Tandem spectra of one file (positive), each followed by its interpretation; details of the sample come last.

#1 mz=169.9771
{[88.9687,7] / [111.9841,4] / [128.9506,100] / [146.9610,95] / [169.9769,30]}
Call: Reads as inorganic or metal-containing ion. Estimated probability 0.80. Observed at 829 s.

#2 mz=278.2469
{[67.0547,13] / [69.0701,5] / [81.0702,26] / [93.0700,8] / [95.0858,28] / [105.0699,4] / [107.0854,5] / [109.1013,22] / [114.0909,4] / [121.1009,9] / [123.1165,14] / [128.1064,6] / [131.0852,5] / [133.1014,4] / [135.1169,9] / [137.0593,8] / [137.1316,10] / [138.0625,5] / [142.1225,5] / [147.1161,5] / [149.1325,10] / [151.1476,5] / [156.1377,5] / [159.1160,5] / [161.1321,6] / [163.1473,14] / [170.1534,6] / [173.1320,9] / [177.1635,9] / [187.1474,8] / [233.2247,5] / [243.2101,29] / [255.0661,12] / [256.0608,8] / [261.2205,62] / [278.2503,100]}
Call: Losses from the precursor: NH3 to 261.2205, H2O + NH3 to 243.2101. Tentative formulas, best first: C18H32NO+ (score 0.80, explains 66%). If right, neutral C18H31NO, [M+H]+. Under C18H32NO+: fragments: 261.2205 C18H29O+, 243.2101 C18H27+, 177.1635 C13H21+, 170.1534 C10H20NO+, 163.1473 C12H19+, 161.1321 C12H17+, 156.1377 C9H18NO+, 151.1476 C11H19+, 149.1325 C11H17+, 147.1161 C11H15+, 142.1225 C8H16NO+, 137.1316 C10H17+, 135.1169 C10H15+, 133.1014 C10H13+, 131.0852 C10H11+, 128.1064 C7H14NO+, 123.1165 C9H15+, 121.1009 C9H13+, 114.0909 C6H12NO+, 109.1013 C8H13+, 107.0854 C8H11+, 105.0699 C8H9+, 95.0858 C7H11+, 93.0700 C7H9+, 81.0702 C6H9+, 69.0701 C5H9+, 67.0547 C5H7+. Observed at 831 s.

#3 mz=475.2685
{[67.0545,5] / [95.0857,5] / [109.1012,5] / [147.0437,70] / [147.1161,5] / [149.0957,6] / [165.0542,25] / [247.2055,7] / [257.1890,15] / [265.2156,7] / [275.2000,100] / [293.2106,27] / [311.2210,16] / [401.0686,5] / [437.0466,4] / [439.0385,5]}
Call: Best ion formula, uncertain: C27H39O7+. Estimated probability 0.76. Observed at 825 s.
Annotated peaks: 311.2210: C18H31O4+; 293.2106: C18H29O3+; 275.2000: C18H27O2+; 265.2156: C17H29O2+; 257.1890: C18H25O+; 247.2055: C17H27O+; 165.0542: C9H9O3+; 149.0957: C10H13O+; 147.1161: C11H15+; 147.0437: C9H7O2+; 109.1012: C8H13+; 95.0857: C7H11+; 67.0545: C5H7+

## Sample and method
Source: Solanum argenteum
Acquired on: Q Exactive Plus
Preparation in this study: Herbarium plant material extracted; LC-MS/MS on Q Exactive Plus in positive mode.
Method: positive mode, Q Exactive Plus
Material: herbarium plant specimen
Project: RFA Herbarium Solanum samples 2018
Tags: Solanum, Herbarium
